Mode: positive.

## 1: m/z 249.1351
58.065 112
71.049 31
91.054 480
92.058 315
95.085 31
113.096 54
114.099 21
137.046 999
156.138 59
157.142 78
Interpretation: Candidate ion formulas, none certain: C12H17N4O2+ (score 0.89, explains 77%). If C12H17N4O2+: assigned ions: 137.046 C5H5N4O+, 113.096 C7H13O+, 91.054 C7H7+, 58.065 C3H8N+. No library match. Observed at 3.9 min.

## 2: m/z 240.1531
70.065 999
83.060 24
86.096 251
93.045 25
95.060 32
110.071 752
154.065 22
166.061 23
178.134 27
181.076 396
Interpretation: Small ions: 110.071 C5H8N3+, 86.096 C5H12N+, 70.065 C4H8N+. No formula scored well. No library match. Observed at 3.4 min.

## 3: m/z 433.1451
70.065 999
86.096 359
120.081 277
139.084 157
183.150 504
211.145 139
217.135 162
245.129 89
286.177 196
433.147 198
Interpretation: Small ions: 120.081 C8H10N+, 86.096 C5H12N+, 70.065 C4H8N+. Candidate ion formulas, none certain: C15H26N2NaO11+ (score 0.09, explains 91%). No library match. Observed at 4.1 min.

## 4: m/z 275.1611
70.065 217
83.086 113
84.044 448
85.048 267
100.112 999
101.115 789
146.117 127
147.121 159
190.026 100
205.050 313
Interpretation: Best ion formula, uncertain: C12H23N2O5+. Class: Carboxylic acids and derivatives. Observed at 3.4 min.
Annotated peaks: m/z 70.065 C4H8N+ | m/z 83.086 C6H11+ | m/z 84.044 C4H6NO+ | m/z 100.112 C6H14N+ | m/z 146.117 C7H16NO2+
Possible structures for C12H22N2O5 [M+H]+ (probability): CCCCCC(NC(=O)CCC(N)C(=O)O)C(=O)O (in silico) 10% | 2-[[(2S)-2-amino-5-methylhexanoyl]amino]pentanedioic acid, CC(C)CCC(N)C(=O)NC(CCC(=O)O)C(=O)O 5% | none of these 85%

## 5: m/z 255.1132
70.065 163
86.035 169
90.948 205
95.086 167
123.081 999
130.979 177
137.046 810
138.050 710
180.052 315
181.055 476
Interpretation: Best ion formula, uncertain: C15H15N2O2+. Observed at 3.3 min.

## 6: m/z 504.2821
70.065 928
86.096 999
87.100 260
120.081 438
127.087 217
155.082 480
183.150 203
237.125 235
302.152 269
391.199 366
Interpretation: Best ion formula, uncertain: C25H38N5O6+. Observed at 4.2 min.
Annotated peaks: m/z 70.065 C4H8N+ | m/z 86.096 C5H12N+ | m/z 120.081 C8H10N+ | m/z 127.087 C6H11N2O+ | m/z 155.082 C7H11N2O2+ | m/z 183.150 C10H19N2O+ | m/z 237.125 C12H17N2O3+ | m/z 302.152 C18H22O4+•

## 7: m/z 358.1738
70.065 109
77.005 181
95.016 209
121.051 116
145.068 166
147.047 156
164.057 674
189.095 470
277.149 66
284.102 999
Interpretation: Best ion formula, uncertain: C17H25N3NaO4+. This ion alone may not settle the call. Observed at 3.4 min.

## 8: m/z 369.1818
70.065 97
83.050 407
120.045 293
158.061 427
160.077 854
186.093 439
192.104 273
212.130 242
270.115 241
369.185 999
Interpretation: Small ions: 83.050 C5H7O+, 70.065 C4H8N+. No formula scored well. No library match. Observed at 3.4 min.

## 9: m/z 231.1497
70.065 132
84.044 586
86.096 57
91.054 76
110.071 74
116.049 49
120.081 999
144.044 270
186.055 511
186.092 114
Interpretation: C14H19N2O+; most likely C14H18N2O as [M+H]+. No structure assigned. Observed at 3.9 min.
Annotated peaks: m/z 70.065 C4H8N+ | m/z 84.044 C4H6NO+ | m/z 86.096 C5H12N+ | m/z 91.054 C7H7+ | m/z 116.049 C8H6N+ | m/z 120.081 C8H10N+ | m/z 144.044 C9H6NO+ (loss of C5H13N) | m/z 186.092 C12H12NO+ (loss of C2H7N)

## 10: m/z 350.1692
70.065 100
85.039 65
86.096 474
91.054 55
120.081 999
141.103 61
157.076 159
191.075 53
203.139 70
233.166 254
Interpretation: Small ions: 157.076 C10H9N2+, 141.103 C7H13N2O+, 120.081 C8H10N+, 91.054 C7H7+, 86.096 C5H12N+, 85.039 C3H5N2O+, 70.065 C4H8N+. No formula scored well. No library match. Observed at 3.5 min.

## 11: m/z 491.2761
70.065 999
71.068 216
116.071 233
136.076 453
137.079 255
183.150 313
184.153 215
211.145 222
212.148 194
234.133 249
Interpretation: Small ions: 136.076 C8H10NO+, 116.071 C5H10NO2+, 70.065 C4H8N+. No formula scored well. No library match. Observed at 3.8 min.

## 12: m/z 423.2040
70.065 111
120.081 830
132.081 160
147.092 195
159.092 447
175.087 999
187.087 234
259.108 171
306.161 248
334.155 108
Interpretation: Likely Phe-Trp-Ala, CC(NC(=O)C(Cc1c[nH]c2ccccc12)NC(=O)C(N)Cc1ccccc1)C(=O)O or a close isomer (C23H26N4O4, [M+H]+). Class: Carboxylic acids and derivatives. Observed at 4.3 min.
Annotated peaks: m/z 70.065 C4H8N+ | m/z 120.081 C8H10N+ | m/z 132.081 C9H10N+ | m/z 147.092 C9H11N2+ | m/z 159.092 C10H11N2+ | m/z 175.087 C10H11N2O+ | m/z 187.087 C11H11N2O+ | m/z 259.108 C14H15N2O3+ | m/z 334.155 C20H20N3O2+ (loss of C3H7NO2)
Possible structures for C23H26N4O4 [M+H]+ (probability): Phe-Trp-Ala, CC(NC(=O)C(Cc1c[nH]c2ccccc12)NC(=O)C(N)Cc1ccccc1)C(=O)O 71% | none of these 29%

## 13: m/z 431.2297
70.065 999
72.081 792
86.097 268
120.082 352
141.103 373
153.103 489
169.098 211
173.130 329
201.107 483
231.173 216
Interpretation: C22H31N4O5+; most likely C22H30N4O5 as [M+H]+. No structure assigned. Class: Polypeptides. A better scan would help confirm this. Observed at 3.9 min.
Annotated peaks: m/z 70.065 C4H8N+ | m/z 72.081 C4H10N+ | m/z 86.097 C5H12N+ | m/z 120.082 C8H10N+ | m/z 231.173 C14H21N3+•
Possible structures for C22H30N4O5 [M+H]+ (probability): CC(N)C(=O)N1CCCC1C(=O)NC(Cc1ccccc1)C(=O)N1CCCC1C(=O)O (in silico) 19% | none of these 81%

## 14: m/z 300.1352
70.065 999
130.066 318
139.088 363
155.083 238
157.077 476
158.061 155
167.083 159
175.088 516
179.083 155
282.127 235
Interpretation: Tentatively O=C1C2CC3(O)c4ccccc4NC3N2C(=O)C2CCCN12 or a related isomer (C16H17N3O3, [M+H]+). Observed at 3.6 min.

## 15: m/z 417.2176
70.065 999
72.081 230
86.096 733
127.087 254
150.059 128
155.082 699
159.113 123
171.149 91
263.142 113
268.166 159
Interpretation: C18H33N4O5S+; most likely C18H32N4O5S as [M+H]+. No structure assigned. Observed at 3.6 min.
Annotated peaks: m/z 70.065 C4H8N+ | m/z 72.081 C4H10N+ | m/z 86.096 C5H12N+ | m/z 127.087 C6H11N2O+ | m/z 150.059 C5H12NO2S+ | m/z 155.082 C7H11N2O2+ | m/z 159.113 C7H15N2O2+ | m/z 171.149 C9H19N2O+ | m/z 263.142 C11H23N2O3S+ | m/z 268.166 C13H22N3O3+

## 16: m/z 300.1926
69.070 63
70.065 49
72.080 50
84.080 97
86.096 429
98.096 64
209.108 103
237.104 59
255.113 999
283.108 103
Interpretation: Small ions: 98.096 C6H12N+, 86.096 C5H12N+, 84.080 C5H10N+, 69.070 C5H9+. No formula scored well. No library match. Observed at 3.3 min.

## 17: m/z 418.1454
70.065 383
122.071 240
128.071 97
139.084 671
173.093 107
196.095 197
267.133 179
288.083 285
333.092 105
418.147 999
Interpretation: Small ions: 128.071 C6H10NO2+, 70.065 C4H8N+. No formula scored well. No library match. Observed at 3.5 min.

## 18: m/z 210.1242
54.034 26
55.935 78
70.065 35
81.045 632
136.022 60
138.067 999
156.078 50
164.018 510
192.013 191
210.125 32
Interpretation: C10H16N3O2+; most likely C10H15N3O2 as [M+H]+. No structure assigned. Observed at 3.4 min.
Annotated peaks: m/z 81.045 C4H5N2+ | m/z 138.067 C8H10O2+• | m/z 210.125 precursor

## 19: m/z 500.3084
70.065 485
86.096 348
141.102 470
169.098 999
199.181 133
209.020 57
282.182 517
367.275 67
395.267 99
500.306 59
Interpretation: Best ion formula, uncertain: C23H42N5O7+. Observed at 3.5 min.
Annotated peaks: m/z 70.065 C4H8N+ | m/z 86.096 C5H12N+ | m/z 141.102 C7H13N2O+ | m/z 169.098 C8H13N2O2+ | m/z 199.181 C11H23N2O+ | m/z 209.020 C8H5N2O5+ | m/z 282.182 C14H24N3O3+ | m/z 500.306 precursor

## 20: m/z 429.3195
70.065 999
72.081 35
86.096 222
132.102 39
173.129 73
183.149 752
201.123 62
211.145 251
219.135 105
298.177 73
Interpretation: C20H41N6O4+; most likely C20H40N6O4 as [M+H]+. No structure assigned. Class: Carboxylic acids and derivatives. A better scan would help confirm this. Observed at 4.2 min.
Annotated peaks: m/z 70.065 C4H8N+ | m/z 86.096 C5H12N+ | m/z 173.129 C8H17N2O2+ | m/z 183.149 C10H19N2O+ | m/z 201.123 C9H17N2O3+ | m/z 211.145 C11H19N2O2+ | m/z 298.177 C14H24N3O4+
Possible structures for C20H40N6O4 [M+H]+ (probability): Acetyl-leucyl-leucyl-argininol, CC(=O)NC(CC(C)C)C(=O)NC(CC(C)C)C(=O)NC(CO)CCCNC(=N)N 17% | Acetyl-leucyl-isoleucyl-argininol, CCC(C)C(NC(=O)C(CC(C)C)NC(C)=O)C(=O)NC(CO)CCCNC(=N)N 9% | none of these 74%

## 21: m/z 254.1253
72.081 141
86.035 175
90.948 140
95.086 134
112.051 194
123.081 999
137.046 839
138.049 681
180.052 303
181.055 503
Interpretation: Best ion formula, uncertain: C10H16N5O3+. Observed at 3.4 min.
Annotated peaks: m/z 72.081 C4H10N+ | m/z 95.086 C7H11+ | m/z 112.051 C4H6N3O+ | m/z 137.046 C5H5N4O+ | m/z 180.052 C6H6N5O2+ (loss of C4H10O)

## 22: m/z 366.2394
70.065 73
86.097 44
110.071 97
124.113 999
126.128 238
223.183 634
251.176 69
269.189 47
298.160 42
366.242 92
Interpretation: Small ions: 126.128 C8H16N+, 110.071 C5H8N3+, 70.065 C4H8N+. No formula scored well. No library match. Observed at 3.9 min.

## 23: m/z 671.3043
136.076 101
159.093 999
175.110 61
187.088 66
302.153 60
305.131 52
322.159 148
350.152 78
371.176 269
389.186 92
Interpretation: Best ion formula, uncertain: C32H43N6O10+. Observed at 3.8 min.

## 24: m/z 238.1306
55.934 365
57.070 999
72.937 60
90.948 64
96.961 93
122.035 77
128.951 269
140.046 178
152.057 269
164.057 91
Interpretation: Small ions: 164.057 C6H6N5O+, 140.046 C5H6N3O2+, 57.070 C4H9+. No formula scored well. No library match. Observed at 4.0 min.

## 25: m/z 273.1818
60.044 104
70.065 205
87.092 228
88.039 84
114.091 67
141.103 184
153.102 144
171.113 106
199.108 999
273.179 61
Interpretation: C13H25N2O4+; most likely C13H24N2O4 as [M+H]+. No structure assigned. Observed at 4.3 min.
Annotated peaks: m/z 60.044 C2H6NO+ | m/z 70.065 C4H8N+ | m/z 87.092 C4H11N2+ | m/z 88.039 C3H6NO2+ | m/z 114.091 C6H12NO+ | m/z 141.103 C7H13N2O+ | m/z 153.102 C8H13N2O+ | m/z 171.113 C8H15N2O2+ | m/z 199.108 C9H15N2O3+ (loss of C4H10O) | m/z 273.179 precursor

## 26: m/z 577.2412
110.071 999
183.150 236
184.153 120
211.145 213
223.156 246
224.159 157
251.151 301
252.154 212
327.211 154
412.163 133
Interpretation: Small ions: 110.071 C5H8N3+. No formula scored well. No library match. Observed at 4.0 min.

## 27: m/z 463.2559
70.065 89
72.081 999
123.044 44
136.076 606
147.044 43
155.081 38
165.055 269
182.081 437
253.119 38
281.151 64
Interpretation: Best ion formula, uncertain: C23H35N4O6+. Observed at 3.3 min.
Annotated peaks: m/z 70.065 C4H8N+ | m/z 72.081 C4H10N+ | m/z 123.044 C7H7O2+ | m/z 136.076 C8H10NO+ | m/z 147.044 C9H7O2+ | m/z 165.055 C9H9O3+ | m/z 182.081 C9H12NO3+ | m/z 281.151 C14H21N2O4+

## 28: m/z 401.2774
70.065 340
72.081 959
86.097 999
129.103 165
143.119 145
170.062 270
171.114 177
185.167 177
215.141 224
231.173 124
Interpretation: Small ions: 86.097 C5H12N+, 72.081 C4H10N+, 70.065 C4H8N+. No formula scored well. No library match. Observed at 4.3 min.

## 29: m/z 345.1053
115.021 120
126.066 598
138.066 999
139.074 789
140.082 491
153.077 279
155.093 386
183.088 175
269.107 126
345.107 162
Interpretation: Small ions: 155.093 C6H11N4O+, 140.082 C6H10N3O+, 138.066 C6H8N3O+, 126.066 C5H8N3O+. Candidate ion formulas, none certain: C12H17N4O8+ (score 0.43, explains 89%). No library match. Observed at 3.3 min.

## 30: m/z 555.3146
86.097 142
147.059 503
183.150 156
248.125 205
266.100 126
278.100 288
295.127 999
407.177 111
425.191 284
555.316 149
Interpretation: C25H43N6O8+; most likely C25H42N6O8 as [M+H]+. No structure assigned. Class: Polypeptides. A better scan would help confirm this. Observed at 3.8 min.
Annotated peaks: m/z 86.097 C5H12N+ | m/z 183.150 C10H19N2O+ | m/z 248.125 C9H18N3O5+ | m/z 425.191 C20H29N2O8+ | m/z 555.316 precursor
Possible structures for C25H42N6O8 [M+H]+ (probability): CC(C)CC(NC(=O)C1CCCN1C(=O)C1CCCN1)C(=O)NC(C(=O)NC(CCC(N)=O)C(=O)O)C(C)O (in silico) 8% | CCC(C)C(NC(=O)C1CCCN1C(=O)C1CCCN1)C(=O)NC(C(=O)NC(CCC(N)=O)C(=O)O)C(C)O (in silico) 4% | none of these 88%

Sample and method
Organism: Burkholderia
Acquired on: Orbitrap ID-X
Preparation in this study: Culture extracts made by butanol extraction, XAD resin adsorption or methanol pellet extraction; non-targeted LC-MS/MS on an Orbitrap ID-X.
Run details: method: Orbitrap ID-X LC-MS/MS; extract: butanol; medium: M20
Title: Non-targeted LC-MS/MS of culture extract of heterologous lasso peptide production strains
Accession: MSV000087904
